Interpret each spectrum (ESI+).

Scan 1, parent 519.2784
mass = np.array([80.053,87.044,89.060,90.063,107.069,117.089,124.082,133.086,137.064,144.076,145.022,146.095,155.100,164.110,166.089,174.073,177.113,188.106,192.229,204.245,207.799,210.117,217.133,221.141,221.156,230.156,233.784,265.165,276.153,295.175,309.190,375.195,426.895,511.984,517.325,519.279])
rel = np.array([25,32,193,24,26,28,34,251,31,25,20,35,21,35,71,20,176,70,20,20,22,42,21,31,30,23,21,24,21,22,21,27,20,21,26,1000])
annotation = ["","C4H7O2+","C4H9O2+","","C4H11O3+","","","C6H13O3+","","","","","","","","","C8H17O4+","","","","","","","","","","","C12H25O6+","","C13H27O7+","C14H29O7+","","","","","C25H43O11+ (precursor)"]
Annotation?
Tentative composition C25H43O11+. This scan alone may not settle the call. It comes off at 223 s.
Chance of each structure for C25H42O11 [M+H]+: 0.15 O=Cc1ccc(OCCOCCOCCOCCOCCOCCOCCOCCOCCO)cc1 | 0.85 something else

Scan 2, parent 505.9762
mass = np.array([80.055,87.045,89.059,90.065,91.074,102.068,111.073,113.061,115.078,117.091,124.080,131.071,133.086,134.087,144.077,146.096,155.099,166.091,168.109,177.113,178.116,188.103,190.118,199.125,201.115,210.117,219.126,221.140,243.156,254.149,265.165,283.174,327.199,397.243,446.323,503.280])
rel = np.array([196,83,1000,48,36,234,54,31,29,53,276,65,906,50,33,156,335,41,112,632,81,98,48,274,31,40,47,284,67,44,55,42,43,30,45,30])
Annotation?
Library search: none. No confident formula. Fragments with one fitting formula: 146.096 C10H12N+, 133.086 C6H13O3+, 89.059 C4H9O2+. Often a marker: 133.086 (polyethylene glycol unit), 89.059 (polyethylene glycol unit); isomers are possible. It comes off at 224 s.

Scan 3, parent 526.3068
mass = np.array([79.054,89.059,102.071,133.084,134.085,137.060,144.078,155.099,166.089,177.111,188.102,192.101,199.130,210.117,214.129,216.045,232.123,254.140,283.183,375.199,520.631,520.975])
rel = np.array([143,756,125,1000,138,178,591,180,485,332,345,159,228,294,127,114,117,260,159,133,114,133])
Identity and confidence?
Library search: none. No confident formula. Fragments with one fitting formula: 89.059 C4H9O2+, 79.054 C6H7+. Often a marker: 89.059 (polyethylene glycol unit); isomers are possible. It comes off at 225 s.

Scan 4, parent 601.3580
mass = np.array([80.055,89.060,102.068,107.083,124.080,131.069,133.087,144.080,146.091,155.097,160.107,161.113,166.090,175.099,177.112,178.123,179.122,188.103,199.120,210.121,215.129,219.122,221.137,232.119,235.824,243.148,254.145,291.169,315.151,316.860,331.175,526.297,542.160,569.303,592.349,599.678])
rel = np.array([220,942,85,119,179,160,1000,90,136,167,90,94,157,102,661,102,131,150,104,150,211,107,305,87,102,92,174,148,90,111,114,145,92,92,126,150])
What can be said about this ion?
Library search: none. No confident formula. Fragments with one fitting formula: 160.107 C6H14N3O2+, 144.080 C10H10N+, 89.060 C4H9O2+. Often a marker: 89.060 (polyethylene glycol unit); isomers are possible. It comes off at 232 s.

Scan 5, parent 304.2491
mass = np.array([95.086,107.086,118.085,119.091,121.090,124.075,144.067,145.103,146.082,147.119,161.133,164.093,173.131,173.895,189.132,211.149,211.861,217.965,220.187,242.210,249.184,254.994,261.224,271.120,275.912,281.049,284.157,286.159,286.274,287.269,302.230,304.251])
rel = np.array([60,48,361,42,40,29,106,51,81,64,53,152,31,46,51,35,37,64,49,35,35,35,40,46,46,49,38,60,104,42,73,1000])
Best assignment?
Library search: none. No confident formula. Fragments with one fitting formula: 118.085 C5H12NO2+, 95.086 C7H11+. It comes off at 240 s.

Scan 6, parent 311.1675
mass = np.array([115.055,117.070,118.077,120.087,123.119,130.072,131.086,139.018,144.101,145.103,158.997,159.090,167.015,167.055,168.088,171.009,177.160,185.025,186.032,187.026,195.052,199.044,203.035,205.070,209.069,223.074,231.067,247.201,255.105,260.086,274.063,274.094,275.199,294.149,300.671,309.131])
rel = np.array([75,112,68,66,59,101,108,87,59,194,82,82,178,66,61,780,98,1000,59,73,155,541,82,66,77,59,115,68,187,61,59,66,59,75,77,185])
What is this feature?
Tentative composition C17H27O3S+. It comes off at 241 s.

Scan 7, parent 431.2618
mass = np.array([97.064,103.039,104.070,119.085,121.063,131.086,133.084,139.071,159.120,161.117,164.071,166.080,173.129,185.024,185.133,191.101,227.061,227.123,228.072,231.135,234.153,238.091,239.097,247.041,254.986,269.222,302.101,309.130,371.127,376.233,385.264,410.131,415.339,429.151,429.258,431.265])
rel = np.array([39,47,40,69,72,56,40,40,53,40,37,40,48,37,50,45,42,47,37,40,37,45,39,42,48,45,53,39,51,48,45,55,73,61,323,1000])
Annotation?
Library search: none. No confident formula. Fragments with one fitting formula: 131.086 C10H11+, 119.085 C9H11+, 104.070 C4H10NO2+, 103.039 C4H7O3+. It comes off at 248 s.

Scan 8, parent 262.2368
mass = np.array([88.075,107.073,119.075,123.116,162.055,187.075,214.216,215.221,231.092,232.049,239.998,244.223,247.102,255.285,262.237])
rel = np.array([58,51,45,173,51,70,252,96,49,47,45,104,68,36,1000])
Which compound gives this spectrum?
Tentative composition C14H32NO3+. This scan alone may not settle the call. It comes off at 251 s.

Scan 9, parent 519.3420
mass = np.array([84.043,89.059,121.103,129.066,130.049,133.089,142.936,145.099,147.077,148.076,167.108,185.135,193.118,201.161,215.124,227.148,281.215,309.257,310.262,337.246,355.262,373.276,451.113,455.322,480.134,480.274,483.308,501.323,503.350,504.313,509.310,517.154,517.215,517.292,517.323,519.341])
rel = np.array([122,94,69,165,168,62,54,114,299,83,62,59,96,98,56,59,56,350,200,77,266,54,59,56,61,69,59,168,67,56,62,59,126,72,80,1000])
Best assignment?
Tentative composition C29H47N2O6+. It comes off at 252 s.

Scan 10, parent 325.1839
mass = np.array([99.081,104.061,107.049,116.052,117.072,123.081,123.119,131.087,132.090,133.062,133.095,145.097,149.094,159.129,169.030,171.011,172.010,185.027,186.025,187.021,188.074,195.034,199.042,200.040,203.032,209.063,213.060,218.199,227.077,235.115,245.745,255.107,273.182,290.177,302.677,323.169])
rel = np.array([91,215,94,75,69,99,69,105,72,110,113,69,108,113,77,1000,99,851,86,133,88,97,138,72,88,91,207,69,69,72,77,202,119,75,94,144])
annotation = ["C6H11O+","C8H8+•","C7H7O+","","C6H13S+","C8H11O+","","","","","","","","","","C7H7O3S+","","C8H9O3S+","","","","","C9H11O3S+","","","C11H13O2S+","","","","C14H19OS+ (C4H10O2 lost)","","","","","",""]
Which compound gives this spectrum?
Tentative composition C18H29O3S+. It comes off at 254 s.

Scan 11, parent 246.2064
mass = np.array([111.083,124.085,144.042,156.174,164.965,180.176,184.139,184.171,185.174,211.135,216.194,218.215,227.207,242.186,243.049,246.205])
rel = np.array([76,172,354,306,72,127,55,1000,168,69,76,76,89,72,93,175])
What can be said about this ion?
Tentative composition C13H28NO3+. This scan alone may not settle the call. It comes off at 263 s.

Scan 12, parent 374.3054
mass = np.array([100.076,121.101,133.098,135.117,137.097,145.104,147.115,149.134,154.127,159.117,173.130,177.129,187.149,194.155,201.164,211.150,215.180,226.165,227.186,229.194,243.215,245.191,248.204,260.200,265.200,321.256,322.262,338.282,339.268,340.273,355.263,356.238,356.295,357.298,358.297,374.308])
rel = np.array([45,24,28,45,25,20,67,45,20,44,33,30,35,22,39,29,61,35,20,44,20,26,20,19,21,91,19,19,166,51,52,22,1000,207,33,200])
annotation = ["C5H10NO+","","","C10H15+","","","","","","C12H15+","","","","","","","C16H23+","","","C17H25+","","","","","","C24H33+ (2 H2O + NH3 lost)","","","C24H35O+ (H2O + NH3 lost)","","","","C24H38NO+ (H2O lost)","","","C24H40NO2+ (precursor)"]
Identity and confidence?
Tentative composition C24H40NO2+. It comes off at 268 s.
Chance of each structure: 0.18 CC(CCC(N)=O)C1CCC2C3CC=C4CC(O)CCC4(C)C3CCC12C as [M+H]+ | 0.05 CC(CCC(N)=O)C1CCC2C3C(O)CC4CC(O)CCC4(C)C3CCC12C as [M+H-H2O]+ | 0.04 CC(CCC(N)=O)C1CCC2C3CC(O)C4CC(O)CCC4(C)C3CCC12C as [M+H-H2O]+ (in silico) | 0.73 something else

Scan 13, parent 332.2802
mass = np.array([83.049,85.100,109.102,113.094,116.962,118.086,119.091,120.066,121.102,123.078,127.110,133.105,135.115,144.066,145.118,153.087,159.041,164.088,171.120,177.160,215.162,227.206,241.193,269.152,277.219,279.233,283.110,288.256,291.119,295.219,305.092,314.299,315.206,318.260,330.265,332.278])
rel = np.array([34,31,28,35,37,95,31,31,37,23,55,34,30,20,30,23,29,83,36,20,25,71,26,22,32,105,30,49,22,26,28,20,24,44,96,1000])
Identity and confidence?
Tentative composition C18H38NO4+. This scan alone may not settle the call. It comes off at 281 s.

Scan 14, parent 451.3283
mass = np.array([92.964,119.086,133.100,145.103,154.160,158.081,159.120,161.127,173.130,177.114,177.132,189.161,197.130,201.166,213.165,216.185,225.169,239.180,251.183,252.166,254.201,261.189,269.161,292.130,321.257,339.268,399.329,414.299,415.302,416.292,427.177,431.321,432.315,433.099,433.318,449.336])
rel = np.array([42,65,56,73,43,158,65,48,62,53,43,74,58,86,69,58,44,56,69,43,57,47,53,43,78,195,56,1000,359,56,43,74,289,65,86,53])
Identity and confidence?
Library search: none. No confident formula. Fragments with one fitting formula: 158.081 C7H12NO3+, 119.086 C9H11+. It comes off at 281 s.

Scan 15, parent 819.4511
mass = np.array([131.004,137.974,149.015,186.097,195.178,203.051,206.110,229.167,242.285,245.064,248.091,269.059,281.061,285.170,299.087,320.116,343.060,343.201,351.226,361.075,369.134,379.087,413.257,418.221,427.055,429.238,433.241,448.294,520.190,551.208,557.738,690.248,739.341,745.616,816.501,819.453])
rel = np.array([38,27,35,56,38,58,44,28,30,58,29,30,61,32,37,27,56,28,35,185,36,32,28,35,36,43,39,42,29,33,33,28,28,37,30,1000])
annotation = ["","","","","","","C16H14+•","","","C10H13O7+","","","","C15H25O5+","C15H16NaO5+","","C21H11O5+","C23H28NaO+","","","","C14H19O12+","","C20H34O9+•","","","","","C24H33NaO11+•","","","","","","","C42H68NaO14+ (precursor)"]
Annotation?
C42H68NaO14+; most likely C42H68O14 as [M+Na]+. No structure assigned. It comes off at 286 s.
Chance of each structure for C42H68O14 [M+Na]+: 0.38 Soyasaponin III, CC1(C)CC(O)C2(C)CCC3(C)C(=CCC4C5(C)CCC(OC6OC(C(=O)O)C(O)C(O)C6OC6OC(CO)C(O)C(O)C6O)C(C)(CO)C5CCC43C)C2C1 | 0.03 CC1(C)CCC2(CO)C(O)CC3(C)C(=CCC4C5(C)CCC(OC6OC(C(=O)O)C(O)C(OC7OC(CO)C(O)C(O)C7O)C6O)C(C)(C)C5CCC43C)C2C1 | 0.59 something else

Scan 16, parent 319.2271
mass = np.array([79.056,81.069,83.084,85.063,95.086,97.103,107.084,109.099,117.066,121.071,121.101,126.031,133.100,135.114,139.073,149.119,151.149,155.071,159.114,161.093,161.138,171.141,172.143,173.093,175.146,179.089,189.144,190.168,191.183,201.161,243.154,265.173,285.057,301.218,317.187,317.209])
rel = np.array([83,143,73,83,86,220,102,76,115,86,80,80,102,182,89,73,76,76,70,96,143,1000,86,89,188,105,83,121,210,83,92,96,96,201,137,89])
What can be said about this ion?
Tentative composition C20H31O3+. Some main peaks are unassigned, so the spectrum may be mixed. It comes off at 288 s.

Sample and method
Organism: Homo sapiens
MS platform: maXis impact HD
Preparation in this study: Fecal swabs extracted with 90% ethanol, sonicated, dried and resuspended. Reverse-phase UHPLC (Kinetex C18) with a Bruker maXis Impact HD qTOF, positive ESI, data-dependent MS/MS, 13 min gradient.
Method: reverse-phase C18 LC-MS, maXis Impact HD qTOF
Material: stool (fecal swab)
Extract: 90% ethanol-water
Dataset: American Gut Phase 1 - Metabolomics
